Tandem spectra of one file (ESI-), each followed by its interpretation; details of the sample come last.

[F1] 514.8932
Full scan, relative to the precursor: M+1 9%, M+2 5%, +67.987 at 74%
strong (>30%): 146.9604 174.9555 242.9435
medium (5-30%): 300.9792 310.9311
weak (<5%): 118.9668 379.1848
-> Likely inorganic or metal-containing ion. This scan alone may not settle the call. tR 474 s. CE 40.

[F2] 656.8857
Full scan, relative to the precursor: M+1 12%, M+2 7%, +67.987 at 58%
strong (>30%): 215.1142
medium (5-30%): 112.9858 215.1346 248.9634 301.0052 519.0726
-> Likely inorganic or metal-containing ion. This scan alone may not settle the call. tR 475 s. CE 40.

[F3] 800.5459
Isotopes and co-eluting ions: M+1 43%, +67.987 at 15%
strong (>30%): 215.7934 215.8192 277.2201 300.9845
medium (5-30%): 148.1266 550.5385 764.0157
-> Tentative composition C43H79NO10P-. Much of the strong signal is not assigned to this ion. tR 474 s. CE 40.

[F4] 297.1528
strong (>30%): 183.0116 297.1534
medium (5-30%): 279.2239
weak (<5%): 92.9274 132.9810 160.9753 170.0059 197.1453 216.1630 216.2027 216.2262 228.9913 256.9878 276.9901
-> Ranked ion formulas (unconfirmed): C16H25O3S- (18% of fragment height). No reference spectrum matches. The spectrum may be mixed. tR 473 s. CE 40.

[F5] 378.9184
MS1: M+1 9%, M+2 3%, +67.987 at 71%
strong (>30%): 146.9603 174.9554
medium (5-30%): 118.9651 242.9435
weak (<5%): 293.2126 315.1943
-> Likely inorganic or metal-containing ion. tR 474 s. CE 40.

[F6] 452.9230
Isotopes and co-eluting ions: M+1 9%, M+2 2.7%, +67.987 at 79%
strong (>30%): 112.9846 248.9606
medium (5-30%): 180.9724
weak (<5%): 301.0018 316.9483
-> Likely inorganic or metal-containing ion. tR 474 s. CE 40.

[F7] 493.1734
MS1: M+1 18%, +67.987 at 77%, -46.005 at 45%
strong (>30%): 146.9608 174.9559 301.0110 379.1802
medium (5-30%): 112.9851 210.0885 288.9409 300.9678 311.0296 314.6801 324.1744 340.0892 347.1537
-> Ranked ion formulas (unconfirmed): C23H30FN4O3S2- (80% of fragment height). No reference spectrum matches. tR 474 s. CE 40.

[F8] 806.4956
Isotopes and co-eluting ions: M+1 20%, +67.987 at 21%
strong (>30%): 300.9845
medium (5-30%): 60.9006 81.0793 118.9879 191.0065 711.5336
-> Tentative composition C42H74NNaO10P-. Another ion of the same compound would help confirm this. tR 475 s. CE 40.

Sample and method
Species: Triticum aestivum
Acquired on: Thermo Q Exactive HF-X Orbitrap
This injection: extract: 80% methanol; method: negative polarity, C18; strain: Zhengmai 7698; material: grain; chromatography: Reversed phase; Thermo Hypersil GOLD C18 (100 x 2.1mm, 1.9um); sample source: wheat grains
Data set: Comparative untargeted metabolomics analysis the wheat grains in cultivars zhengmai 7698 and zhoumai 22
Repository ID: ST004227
